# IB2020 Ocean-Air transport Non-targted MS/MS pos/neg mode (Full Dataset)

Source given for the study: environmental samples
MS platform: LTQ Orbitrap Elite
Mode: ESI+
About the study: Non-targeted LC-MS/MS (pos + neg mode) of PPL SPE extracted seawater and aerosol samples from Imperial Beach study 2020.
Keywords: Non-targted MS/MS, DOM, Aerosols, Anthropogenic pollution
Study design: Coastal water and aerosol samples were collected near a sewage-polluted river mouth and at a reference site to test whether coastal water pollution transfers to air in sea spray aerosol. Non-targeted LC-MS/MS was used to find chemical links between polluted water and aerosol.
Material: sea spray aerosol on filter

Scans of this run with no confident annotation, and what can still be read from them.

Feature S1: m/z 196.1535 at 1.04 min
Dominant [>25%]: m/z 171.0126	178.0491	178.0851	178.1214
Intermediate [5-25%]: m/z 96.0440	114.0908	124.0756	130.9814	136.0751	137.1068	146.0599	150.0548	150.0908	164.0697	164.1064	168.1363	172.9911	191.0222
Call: Low-mass fragments fit 137.1068 C8H13N2+.

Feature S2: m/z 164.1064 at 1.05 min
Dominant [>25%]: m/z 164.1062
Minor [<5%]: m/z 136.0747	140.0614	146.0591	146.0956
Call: C10H14NO+; most likely C10H13NO as [M+H]+. No structure assigned.

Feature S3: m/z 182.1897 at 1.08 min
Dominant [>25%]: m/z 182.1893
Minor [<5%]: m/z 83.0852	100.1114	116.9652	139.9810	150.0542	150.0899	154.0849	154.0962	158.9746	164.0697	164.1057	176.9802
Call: Ion formula C12H24N+; adduct and structure open.

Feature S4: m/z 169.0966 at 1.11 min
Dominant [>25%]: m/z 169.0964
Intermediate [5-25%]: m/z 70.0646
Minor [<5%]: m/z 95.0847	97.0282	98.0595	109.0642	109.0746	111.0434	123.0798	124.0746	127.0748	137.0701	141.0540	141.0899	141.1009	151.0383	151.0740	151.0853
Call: C8H13N2O2+; most likely C8H12N2O2 as [M+H]+. No structure assigned.
Structure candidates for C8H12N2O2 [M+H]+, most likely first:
Cyclo(-Ala-Pro), CC1N=C(O)C2CCCN2C1=O 0.47
something else 0.53
Peak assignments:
169.0964: precursor
151.0853: C8H11N2O+ (loss of H2O)
141.1009: C7H13N2O+ (loss of CO)
137.0701: C7H9N2O+ (loss of CH4O)
127.0748: C7H11O2+ (loss of CH2N2)
124.0746: C7H10NO+ (loss of CH3NO)
111.0434: C6H7O2+ (loss of C2H6N2)
109.0746: C6H9N2+ (loss of C2H4O2)
109.0642: C7H9O+ (loss of CH4N2O)
98.0595: C5H8NO+ (loss of C3H5NO)
97.0282: C5H5O2+ (loss of C3H8N2)
95.0847: C7H11+ (loss of CH2N2O2)
70.0646: C4H8N+ (loss of C4H5NO2)

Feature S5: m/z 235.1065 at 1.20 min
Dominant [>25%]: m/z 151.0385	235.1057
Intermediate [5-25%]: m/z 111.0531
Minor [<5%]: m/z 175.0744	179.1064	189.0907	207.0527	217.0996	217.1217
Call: C12H15N2O3+; most likely C12H14N2O3 as [M+H]+. No structure assigned. This scan alone may not settle the call.
Peak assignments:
235.1057: precursor
151.0385: C8H7O3+ (loss of C4H8N2)

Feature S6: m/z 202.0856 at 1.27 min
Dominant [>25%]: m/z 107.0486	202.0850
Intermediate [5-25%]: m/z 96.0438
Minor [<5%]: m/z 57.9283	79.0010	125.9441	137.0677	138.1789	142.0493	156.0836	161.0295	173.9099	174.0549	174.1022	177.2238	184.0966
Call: Tentative composition C12H12NO2+. May be an in-source fragment.
Peak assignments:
202.0850: precursor
107.0486: C7H7O+ (loss of C5H5NO)
96.0438: C5H6NO+

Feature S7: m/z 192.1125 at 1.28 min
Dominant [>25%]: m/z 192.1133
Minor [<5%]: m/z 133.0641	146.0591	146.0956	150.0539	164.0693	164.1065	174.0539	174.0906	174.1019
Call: Tentative composition C10H14N3O+. Another ion of the same compound would help confirm this.

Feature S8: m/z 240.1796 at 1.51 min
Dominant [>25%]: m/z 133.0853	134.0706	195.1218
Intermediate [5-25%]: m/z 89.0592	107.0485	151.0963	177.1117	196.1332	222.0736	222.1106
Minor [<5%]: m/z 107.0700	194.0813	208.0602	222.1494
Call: C10H26NO5+; most likely C10H22O5 as [M+NH4]+. No structure assigned. This scan alone may not settle the call.
Structure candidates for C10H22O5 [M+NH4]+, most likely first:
3,6,9,12-Tetraoxatetradecan-1-ol, CCOCCOCCOCCOCCO 0.39
something else 0.61
Peak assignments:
195.1218: C8H19O5+ (loss of C2H7N)
177.1117: C8H17O4+ (loss of C2H9NO)
151.0963: C6H15O4+ (loss of C4H11NO)
107.0700: C4H11O3+
107.0485: C7H7O+
89.0592: C4H9O2+

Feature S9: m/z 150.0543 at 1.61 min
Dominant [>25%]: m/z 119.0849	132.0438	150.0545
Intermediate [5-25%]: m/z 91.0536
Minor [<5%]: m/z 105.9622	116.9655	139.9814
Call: Losses from the precursor: H2O to 132.0438. Tentative formulas, best first: C8H8NO2+ 0.94. Under C8H8NO2+: fragments: 132.0438 C8H6NO+, 91.0536 C7H7+.

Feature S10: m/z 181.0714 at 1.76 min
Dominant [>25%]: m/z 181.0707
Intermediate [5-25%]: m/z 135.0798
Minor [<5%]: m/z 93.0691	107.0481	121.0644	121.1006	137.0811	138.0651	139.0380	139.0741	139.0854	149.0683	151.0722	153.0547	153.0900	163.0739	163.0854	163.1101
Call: Ion formula C7H9N4O2+; adduct and structure open. This scan alone may not settle the call.

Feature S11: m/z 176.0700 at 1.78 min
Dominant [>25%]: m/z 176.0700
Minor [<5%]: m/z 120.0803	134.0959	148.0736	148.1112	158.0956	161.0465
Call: Ion formula C10H10NO2+; adduct and structure open.

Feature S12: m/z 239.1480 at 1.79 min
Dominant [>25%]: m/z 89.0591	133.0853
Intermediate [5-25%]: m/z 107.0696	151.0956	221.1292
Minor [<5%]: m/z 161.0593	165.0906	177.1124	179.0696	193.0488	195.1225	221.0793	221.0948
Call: Tentative formulas, best first: C10H23O6+ 0.71. If right, neutral C10H22O6, [M+H]+. Under C10H23O6+: peaks explained: 151.0956 C6H15O4+, 133.0853 C6H13O3+, 107.0696 C4H11O3+, 89.0591 C4H9O2+.

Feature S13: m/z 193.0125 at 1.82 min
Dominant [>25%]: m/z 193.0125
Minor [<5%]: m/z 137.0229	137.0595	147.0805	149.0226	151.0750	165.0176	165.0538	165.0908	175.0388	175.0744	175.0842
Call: C9H5O5+; most likely C9H4O5 as [M+H]+. No structure assigned. This scan alone may not settle the call.
Structure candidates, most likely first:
Trimellitic anhydride, O=C(O)c1ccc2c(c1)C(=O)OC2=O as [M+H]+ 0.30
3H-furo[3,4-f][1,2]benzodioxole-5,7-dione, O=C1OC(=O)c2cc3c(cc21)COO3 as [M+H]+ 0.04
Trimesic acid, O=C(O)c1cc(C(=O)O)cc(C(=O)O)c1 as [M+H-H2O]+ 0.03
1,2,4-Benzenetricarboxylic acid, O=C(O)c1ccc(C(=O)O)c(C(=O)O)c1 as [M+H-H2O]+ 0.03
something else 0.60
Peak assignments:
193.0125: precursor
165.0176: C8H5O4+ (loss of CO)
149.0226: C8H5O3+ (loss of CO2)
137.0229: C7H5O3+ (loss of C2O2)

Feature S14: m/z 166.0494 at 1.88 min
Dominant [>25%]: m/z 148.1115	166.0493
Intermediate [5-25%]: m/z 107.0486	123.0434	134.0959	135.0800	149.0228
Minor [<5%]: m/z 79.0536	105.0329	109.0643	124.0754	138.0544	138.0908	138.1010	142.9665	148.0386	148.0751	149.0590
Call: Ion formula C8H8NO3+; adduct and structure open.

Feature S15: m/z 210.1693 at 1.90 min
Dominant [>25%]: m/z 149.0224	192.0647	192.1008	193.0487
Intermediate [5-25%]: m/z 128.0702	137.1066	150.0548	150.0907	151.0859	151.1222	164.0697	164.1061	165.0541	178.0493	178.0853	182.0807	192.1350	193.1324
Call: Low-mass fragments fit 151.1222 C9H15N2+, 137.1066 C8H13N2+.

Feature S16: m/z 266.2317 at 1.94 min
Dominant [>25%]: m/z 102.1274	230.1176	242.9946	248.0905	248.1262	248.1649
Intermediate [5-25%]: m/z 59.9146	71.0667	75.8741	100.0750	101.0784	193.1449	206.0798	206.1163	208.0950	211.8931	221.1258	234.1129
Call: Low-mass fragments fit 102.1274 C6H16N+.

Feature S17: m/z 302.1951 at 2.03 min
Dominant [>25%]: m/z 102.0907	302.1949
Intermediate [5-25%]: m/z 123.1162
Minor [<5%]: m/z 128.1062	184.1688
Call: [M+H]+ of C15H27NO5; best candidate, uncertain: CC1(C)CC(OC(=O)CCC(=O)O)CC(C)(C)N1CCO.
Structure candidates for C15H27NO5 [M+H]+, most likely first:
CC1(C)CC(OC(=O)CCC(=O)O)CC(C)(C)N1CCO 0.66
CC1(C)CC(O)CC(C)(C)N1CCOC(=O)CCC(=O)O 0.05
CCON1C(C)(C)CC(OC(=O)CCC(=O)O)CC1(C)C 0.04
CC(O)N1C(C)(C)CC(OC(=O)CCC(=O)O)CC1(C)C 0.03
something else 0.22
Peak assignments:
302.1949: precursor
184.1688: C11H22NO+
123.1162: C9H15+
102.0907: C5H12NO+

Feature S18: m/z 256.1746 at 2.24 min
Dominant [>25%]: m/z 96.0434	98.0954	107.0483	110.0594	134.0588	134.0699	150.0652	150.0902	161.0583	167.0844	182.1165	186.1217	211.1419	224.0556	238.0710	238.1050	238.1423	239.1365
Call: Tentative composition C10H26NO6+. Another ion of the same compound would help confirm this.

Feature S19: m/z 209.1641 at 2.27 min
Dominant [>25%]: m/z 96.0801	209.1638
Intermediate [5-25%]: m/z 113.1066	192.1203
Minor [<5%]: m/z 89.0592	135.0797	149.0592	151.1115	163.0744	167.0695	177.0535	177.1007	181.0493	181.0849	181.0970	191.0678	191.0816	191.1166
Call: Ion formula C12H21N2O+; adduct and structure open. This scan alone may not settle the call.
Structure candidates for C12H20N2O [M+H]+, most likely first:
1-(3,4,5,6-tetrahydro-2H-azepin-7-yl)azepan-2-one, O=C1CCCCCN1C1=NCCCCC1 0.11
something else 0.89
Peak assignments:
209.1638: precursor
151.1115: C10H15O+ (loss of C2H6N2)
135.0797: C9H11O+ (loss of C3H10N2)
113.1066: C6H13N2+ (loss of C6H8O)
96.0801: C6H10N+

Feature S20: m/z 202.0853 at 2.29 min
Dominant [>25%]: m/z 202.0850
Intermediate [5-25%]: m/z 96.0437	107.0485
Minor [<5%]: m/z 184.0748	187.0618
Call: Tentative composition C12H12NO2+.
Structure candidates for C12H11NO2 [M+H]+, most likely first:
1-[(4-hydroxyphenyl)methyl]pyrrole-2-carbaldehyde, O=Cc1cccn1Cc1ccc(O)cc1 0.06
4-(pyridin-3-yloxymethyl)phenol, Oc1ccc(COc2cccnc2)cc1 0.06
1-[(4-hydroxyphenyl)methyl]pyridin-4-one, O=c1ccn(Cc2ccc(O)cc2)cc1 0.03
something else 0.85
Peak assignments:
202.0850: precursor
187.0618: C11H9NO2+•
184.0748: C12H10NO+ (loss of H2O)
107.0485: C7H7O+ (loss of C5H5NO)
96.0437: C5H6NO+

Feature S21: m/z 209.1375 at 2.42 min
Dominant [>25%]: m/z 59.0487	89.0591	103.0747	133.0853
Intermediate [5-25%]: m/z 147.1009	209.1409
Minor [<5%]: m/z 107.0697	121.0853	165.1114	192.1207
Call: [M+H]+ of C9H20O5, probably COCCOCCOCCOCCO.
Structure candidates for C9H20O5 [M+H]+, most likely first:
COCCOCCOCCOCCO 0.81
something else 0.19
Peak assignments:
165.1114: C7H17O4+ (loss of C2H4O)
147.1009: C7H15O3+ (piece *CCOCCOCCOC)
133.0853: C6H13O3+ (loss of C3H8O2)
121.0853: C5H13O3+ (loss of C4H8O2)
103.0747: C5H11O2+ (piece *CCOCCOC)
89.0591: C4H9O2+
59.0487: C3H7O+

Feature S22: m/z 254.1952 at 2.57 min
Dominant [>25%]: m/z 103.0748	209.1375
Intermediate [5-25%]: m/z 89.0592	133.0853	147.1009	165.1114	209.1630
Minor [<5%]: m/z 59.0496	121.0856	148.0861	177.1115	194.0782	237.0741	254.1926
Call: C11H28NO5+; most likely C11H24O5 as [M+NH4]+. No structure assigned.
Structure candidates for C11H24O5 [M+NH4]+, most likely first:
1-[2-[2-(2-ethoxyethoxy)ethoxy]ethoxy]-2-methoxyethane, CCOCCOCCOCCOCCOC 0.21
something else 0.79
Peak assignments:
254.1926: precursor
209.1375: C9H21O5+ (loss of C2H7N)
177.1115: C8H17O4+ (loss of C3H11NO)
165.1114: C7H17O4+ (loss of C4H11NO)
133.0853: C6H13O3+
121.0856: C5H13O3+
103.0748: C5H11O2+
89.0592: C4H9O2+
59.0496: C3H7O+

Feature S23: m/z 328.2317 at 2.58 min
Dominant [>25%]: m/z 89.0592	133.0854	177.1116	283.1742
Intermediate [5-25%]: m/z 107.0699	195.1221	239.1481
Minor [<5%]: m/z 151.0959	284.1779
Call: [M+NH4]+ of C14H30O7; best candidate, uncertain: CCOCCOCCOCCOCCOCCOCCO.
Structure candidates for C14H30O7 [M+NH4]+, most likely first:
CCOCCOCCOCCOCCOCCOCCO 0.63
something else 0.37
Peak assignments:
283.1742: C12H27O7+ (loss of C2H7N)
239.1481: C10H23O6+ (loss of C4H11NO)
195.1221: C8H19O5+
177.1116: C8H17O4+
151.0959: C6H15O4+
133.0854: C6H13O3+
107.0699: C4H11O3+
89.0592: C4H9O2+

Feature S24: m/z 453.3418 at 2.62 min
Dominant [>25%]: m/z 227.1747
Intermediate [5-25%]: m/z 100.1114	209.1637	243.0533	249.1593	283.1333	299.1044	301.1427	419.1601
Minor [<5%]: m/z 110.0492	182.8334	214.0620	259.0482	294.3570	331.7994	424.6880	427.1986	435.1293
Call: Tentative composition C24H45N4O4+.
Peak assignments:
249.1593: C14H21N2O2+
227.1747: C12H23N2O2+
209.1637: C12H21N2O+
100.1114: C6H14N+

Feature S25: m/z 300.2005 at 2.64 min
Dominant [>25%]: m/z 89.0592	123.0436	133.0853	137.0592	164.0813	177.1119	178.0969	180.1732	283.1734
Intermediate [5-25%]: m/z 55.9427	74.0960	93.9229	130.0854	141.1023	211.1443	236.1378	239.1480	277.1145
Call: Tentative composition C12H30NO7+.
Structure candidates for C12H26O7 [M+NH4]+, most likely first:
Hexaethylene glycol, OCCOCCOCCOCCOCCOCCO 0.26
something else 0.74
Peak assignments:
283.1734: C12H27O7+ (loss of NH3)
239.1480: C10H23O6+ (loss of C2H7NO)
137.0592: C8H9O2+
133.0853: C6H13O3+
123.0436: C7H7O2+
89.0592: C4H9O2+
